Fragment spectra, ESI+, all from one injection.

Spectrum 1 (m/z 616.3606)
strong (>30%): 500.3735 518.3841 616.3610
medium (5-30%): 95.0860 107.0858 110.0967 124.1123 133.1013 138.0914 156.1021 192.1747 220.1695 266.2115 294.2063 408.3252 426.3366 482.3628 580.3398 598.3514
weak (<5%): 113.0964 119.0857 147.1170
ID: Mass differences fit H2O to 598.3514, 2 H2O to 580.3398, H3PO4 to 518.3841. Formula candidates: C31H55NO9P+ 0.88. Top candidate: [M+H]+ of C31H54NO9P. Under C31H55NO9P+: main product ions: 598.3514 C31H53NO8P+, 580.3398 C31H51NO7P+, 518.3841 C31H52NO5+, 408.3252 C21H47NO4P+, 294.2063 C17H28NO3+, 266.2115 C16H28NO2+, 220.1695 C14H22NO+, 192.1747 C13H22N+, 156.1021 C8H14NO2+, 147.1170 C11H15+, 138.0914 C8H12NO+, 124.1123 C8H14N+, 119.0857 C9H11+, 113.0964 C7H13O+, 110.0967 C7H12N+, 107.0858 C8H11+, 95.0860 C7H11+. Retention time: 602 s.

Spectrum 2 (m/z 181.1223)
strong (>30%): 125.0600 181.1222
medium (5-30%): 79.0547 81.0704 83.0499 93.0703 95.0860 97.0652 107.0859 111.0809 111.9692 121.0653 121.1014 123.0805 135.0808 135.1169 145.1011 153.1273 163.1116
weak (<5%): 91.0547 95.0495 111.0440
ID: Likely formula C11H16O2 ([M+H]+, ion C11H17O2+). A better scan would help confirm this. Retention time: 598 s.
Peak assignments: 181.1222: precursor | 163.1116: C11H15O+ (loss of H2O) | 153.1273: C10H17O+ (loss of CO) | 135.1169: C10H15+ (loss of CH2O2) | 135.0808: C9H11O+ (loss of C2H6O) | 125.0600: C7H9O2+ (loss of C4H8) | 123.0805: C8H11O+ (loss of C3H6O) | 121.1014: C9H13+ (loss of C2H4O2) | 121.0653: C8H9O+ (loss of C3H8O) | 111.0809: C7H11O+ (loss of C4H6O) | 111.0440: C6H7O2+ (loss of C5H10) | 107.0859: C8H11+ (loss of C3H6O2) | 97.0652: C6H9O+ (loss of C5H8O) | 95.0860: C7H11+ (loss of C4H6O2) | 95.0495: C6H7O+ (loss of C5H10O) | 93.0703: C7H9+ (loss of C4H8O2) | 91.0547: C7H7+ (loss of C4H10O2) | 83.0499: C5H7O+ (loss of C6H10O) | 81.0704: C6H9+ | 79.0547: C6H7+

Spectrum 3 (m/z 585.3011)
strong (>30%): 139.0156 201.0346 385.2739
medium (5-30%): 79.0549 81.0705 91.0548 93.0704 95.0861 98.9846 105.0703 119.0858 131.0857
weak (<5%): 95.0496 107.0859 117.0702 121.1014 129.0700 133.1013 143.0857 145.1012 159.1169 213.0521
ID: Tentative composition C29H47NO9P+. The selected precursor is its M+1 isotope peak. Retention time: 596 s.

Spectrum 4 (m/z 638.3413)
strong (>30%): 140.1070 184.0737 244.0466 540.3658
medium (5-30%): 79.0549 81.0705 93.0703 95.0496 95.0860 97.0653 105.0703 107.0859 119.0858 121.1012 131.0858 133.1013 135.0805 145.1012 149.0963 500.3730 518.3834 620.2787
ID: Mass differences fit H3PO4 to 540.3658. By mass alone: 149.0963 C10H13O+, 140.1070 C8H14NO+, 135.0805 C9H11O+, 131.0858 C10H11+, 121.1012 C9H13+, 119.0858 C9H11+, 107.0859 C8H11+, 105.0703 C8H9+, 97.0653 C6H9O+, 95.0860 C7H11+, 95.0496 C6H7O+, 93.0703 C7H9+, 81.0705 C6H9+, 79.0549 C6H7+. Retention time: 602 s.

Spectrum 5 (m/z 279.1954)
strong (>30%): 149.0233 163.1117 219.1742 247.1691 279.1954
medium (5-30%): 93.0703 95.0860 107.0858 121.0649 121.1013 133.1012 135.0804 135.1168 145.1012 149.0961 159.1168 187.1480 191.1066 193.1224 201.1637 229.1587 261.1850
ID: Composition C17H27O3+; not identified further. Retention time: 608 s.
Peak assignments: 279.1954: precursor | 261.1850: C17H25O2+ (loss of H2O) | 247.1691: C16H23O2+ (loss of CH4O) | 229.1587: C16H21O+ (loss of CH6O2) | 219.1742: C15H23O+ (loss of C2H4O2) | 201.1637: C15H21+ (loss of C2H6O3) | 193.1224: C12H17O2+ (loss of C5H10O) | 191.1066: C12H15O2+ (loss of C5H12O) | 187.1480: C14H19+ (loss of C3H8O3) | 163.1117: C11H15O+ | 159.1168: C12H15+ | 149.0961: C10H13O+ | 135.1168: C10H15+ | 135.0804: C9H11O+ | 121.1013: C9H13+ | 121.0649: C8H9O+ | 107.0858: C8H11+ | 95.0860: C7H11+ | 93.0703: C7H9+

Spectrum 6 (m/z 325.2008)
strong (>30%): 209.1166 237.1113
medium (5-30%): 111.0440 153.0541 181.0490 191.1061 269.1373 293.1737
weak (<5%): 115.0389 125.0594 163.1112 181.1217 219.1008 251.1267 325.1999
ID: Composition C18H29O5+; not identified further. A better scan would help confirm this. Retention time: 603 s.

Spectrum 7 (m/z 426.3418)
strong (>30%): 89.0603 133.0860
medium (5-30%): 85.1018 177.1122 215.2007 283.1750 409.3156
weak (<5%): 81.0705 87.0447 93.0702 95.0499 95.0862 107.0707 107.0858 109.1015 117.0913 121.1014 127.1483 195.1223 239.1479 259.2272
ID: [M+NH4]+ of C21H44O7; best candidate, uncertain: CCCCCCCCCOCCOCCOCCOCCOCCOCCO. Class: Organooxygen compounds. Retention time: 601 s.
Possible structures for C21H44O7 [M+NH4]+ (probability): CCCCCCCCCOCCOCCOCCOCCOCCOCCO 0.64 | not listed 0.36
Peak assignments: 409.3156: C21H45O7+ (loss of NH3) | 283.1750: C12H27O7+ | 215.2007: C13H27O2+ | 177.1122: C8H17O4+ | 89.0603: C4H9O2+ | 85.1018: C6H13+

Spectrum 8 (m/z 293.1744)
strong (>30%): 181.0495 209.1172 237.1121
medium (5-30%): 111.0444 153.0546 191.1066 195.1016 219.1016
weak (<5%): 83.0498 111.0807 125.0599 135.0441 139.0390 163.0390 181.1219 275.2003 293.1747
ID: Likely formula C17H24O4 ([M+H]+, ion C17H25O4+). Retention time: 603 s.
Peak assignments: 293.1747: precursor | 237.1121: C13H17O4+ (loss of C4H8) | 219.1016: C13H15O3+ (loss of C4H10O) | 209.1172: C12H17O3+ (loss of C5H8O) | 195.1016: C11H15O3+ (loss of C6H10O) | 191.1066: C12H15O2+ | 181.0495: C9H9O4+ | 163.0390: C9H7O3+ | 153.0546: C8H9O3+ | 111.0444: C6H7O2+

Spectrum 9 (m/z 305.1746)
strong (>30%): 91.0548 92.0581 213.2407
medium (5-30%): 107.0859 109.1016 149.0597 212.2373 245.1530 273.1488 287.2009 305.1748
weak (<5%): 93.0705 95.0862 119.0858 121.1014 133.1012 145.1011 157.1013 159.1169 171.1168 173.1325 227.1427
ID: Composition C18H25O4+; not identified further. Retention time: 601 s.

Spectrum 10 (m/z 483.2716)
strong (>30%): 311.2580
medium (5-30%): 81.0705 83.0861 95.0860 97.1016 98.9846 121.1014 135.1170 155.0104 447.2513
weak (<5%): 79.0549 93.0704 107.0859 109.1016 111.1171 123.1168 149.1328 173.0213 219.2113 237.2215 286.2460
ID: Likely formula C22H43O9P ([M+H]+, ion C22H44O9P+). Class: Glycerophospholipids. Retention time: 605 s.
Peak assignments: 447.2513: C22H40O7P+ (loss of 2 H2O) | 311.2580: C19H35O3+ | 155.0104: C3H8O5P+ | 135.1170: C10H15+ | 121.1014: C9H13+ | 109.1016: C8H13+ | 107.0859: C8H11+ | 98.9846: H4O4P+ | 97.1016: C7H13+ | 95.0860: C7H11+ | 93.0704: C7H9+ | 83.0861: C6H11+ | 81.0705: C6H9+

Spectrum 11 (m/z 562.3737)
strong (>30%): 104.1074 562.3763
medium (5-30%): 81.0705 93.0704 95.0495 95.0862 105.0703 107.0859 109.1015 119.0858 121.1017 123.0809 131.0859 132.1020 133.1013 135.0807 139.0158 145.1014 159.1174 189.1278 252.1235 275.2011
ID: Tentative composition C32H52NO7+. Retention time: 601 s.
Peak assignments: 562.3763: precursor | 275.2011: C18H27O2+ | 252.1235: C13H18NO4+ | 189.1278: C13H17O+ | 159.1174: C12H15+ | 135.0807: C9H11O+ | 132.1020: C6H14NO2+ | 131.0859: C10H11+ | 123.0809: C8H11O+ | 121.1017: C9H13+ | 119.0858: C9H11+ | 109.1015: C8H13+ | 107.0859: C8H11+ | 105.0703: C8H9+ | 104.1074: C5H14NO+ | 95.0862: C7H11+ | 95.0495: C6H7O+ | 93.0704: C7H9+ | 81.0705: C6H9+

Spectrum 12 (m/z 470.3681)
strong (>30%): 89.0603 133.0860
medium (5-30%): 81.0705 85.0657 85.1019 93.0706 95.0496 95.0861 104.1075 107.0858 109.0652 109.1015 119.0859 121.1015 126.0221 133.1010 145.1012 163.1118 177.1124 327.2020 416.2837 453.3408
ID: Tentatively CCCCCCCCCOCCOCCOCCOCCOCCOCCOCCO or a related isomer (C23H48O8, [M+NH4]+). Retention time: 601 s.
Possible structures for C23H48O8 [M+NH4]+ (probability): CCCCCCCCCOCCOCCOCCOCCOCCOCCOCCO 0.22 | not listed 0.78
Peak assignments: 327.2020: C14H31O8+ | 177.1124: C8H17O4+ | 163.1118: C11H15O+ | 121.1015: C9H13+ | 119.0859: C9H11+ | 109.1015: C8H13+ | 109.0652: C7H9O+ | 107.0858: C8H11+ | 95.0861: C7H11+ | 95.0496: C6H7O+ | 93.0706: C7H9+ | 89.0603: C4H9O2+ | 85.1019: C6H13+ | 85.0657: C5H9O+ | 81.0705: C6H9+

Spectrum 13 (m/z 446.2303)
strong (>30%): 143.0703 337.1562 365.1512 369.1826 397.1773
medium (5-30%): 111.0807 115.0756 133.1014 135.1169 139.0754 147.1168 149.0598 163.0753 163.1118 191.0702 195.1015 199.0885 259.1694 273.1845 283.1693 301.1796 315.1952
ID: Formula candidates: C21H37NO7P+ 0.69. Top candidate: [M+H]+ of C21H36NO7P. Under C21H37NO7P+: assigned ions: 397.1773 C20H30O6P+, 369.1826 C19H30O5P+, 365.1512 C19H26O5P+, 337.1562 C18H26O4P+, 315.1952 C20H27O3+, 301.1796 C19H25O3+, 283.1693 C19H23O2+, 259.1694 C17H23O2+, 195.1015 C11H15O3+, 191.0702 C11H11O3+, 163.1118 C11H15O+, 163.0753 C10H11O2+, 149.0598 C9H9O2+, 147.1168 C11H15+, 143.0703 C7H11O3+, 139.0754 C8H11O2+, 135.1169 C10H15+, 115.0756 C6H11O2+, 111.0807 C7H11O+. Retention time: 610 s.

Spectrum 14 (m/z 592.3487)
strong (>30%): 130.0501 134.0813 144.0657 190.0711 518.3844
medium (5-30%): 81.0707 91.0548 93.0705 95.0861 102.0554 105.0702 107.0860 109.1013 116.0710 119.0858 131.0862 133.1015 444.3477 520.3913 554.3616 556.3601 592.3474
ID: Tentative composition C32H50NO9+. A better scan would help confirm this. Retention time: 597 s.
Peak assignments: 592.3474: precursor | 444.3477: C28H46NO3+ | 190.0711: C7H12NO5+ | 144.0657: C6H10NO3+ | 134.0813: C5H12NO3+ | 131.0862: C10H11+ | 130.0501: C5H8NO3+ | 119.0858: C9H11+ | 116.0710: C5H10NO2+ | 109.1013: C8H13+ | 107.0860: C8H11+ | 105.0702: C8H9+ | 102.0554: C4H8NO2+ | 95.0861: C7H11+ | 93.0705: C7H9+ | 91.0548: C7H7+ | 81.0707: C6H9+

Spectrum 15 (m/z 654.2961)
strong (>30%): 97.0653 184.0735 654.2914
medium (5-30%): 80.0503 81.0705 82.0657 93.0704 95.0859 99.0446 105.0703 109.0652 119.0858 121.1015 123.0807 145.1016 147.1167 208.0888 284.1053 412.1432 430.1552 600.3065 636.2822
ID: By mass alone: 147.1167 C11H15+, 123.0807 C8H11O+, 121.1015 C9H13+, 119.0858 C9H11+, 109.0652 C7H9O+, 105.0703 C8H9+, 99.0446 C5H7O2+, 97.0653 C6H9O+, 95.0859 C7H11+, 93.0704 C7H9+, 82.0657 C5H8N+, 81.0705 C6H9+. Formula candidates: C37H44F3NO4P+ 0.50; C35H42F2N3O7+ 0.50. Retention time: 595 s.

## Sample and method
Source given for the study: environmental samples
Acquired on: Q Exactive
Preparation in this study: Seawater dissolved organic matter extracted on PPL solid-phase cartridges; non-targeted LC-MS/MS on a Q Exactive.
Extract: PPL solid-phase extraction
Material: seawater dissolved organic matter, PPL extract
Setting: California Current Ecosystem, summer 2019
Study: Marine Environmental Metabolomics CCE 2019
